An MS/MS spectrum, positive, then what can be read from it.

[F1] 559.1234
107.0492 : 125 <C7H7O+>, 153.0182 : 47 <C7H5O4+>, 179.0340 : 999 <C9H7O4+>, 195.0287 : 135 <C9H7O5+>, 301.0712 : 186 <C16H13O6+>
Assignment: Best ion formula, uncertain: C30H23O11+. Elutes at 545 s.

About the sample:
Source: Akkermansia muciniphila
Mass spectrometer: Q Exactive
Sample: time: 72 h; method: reverse phase C18, positive mode, Q Exactive; medium: PBS 1x enriched with chemical compounds; setting: anaerobic; material: bacterial culture; extract: methanol-water 1:1
Study: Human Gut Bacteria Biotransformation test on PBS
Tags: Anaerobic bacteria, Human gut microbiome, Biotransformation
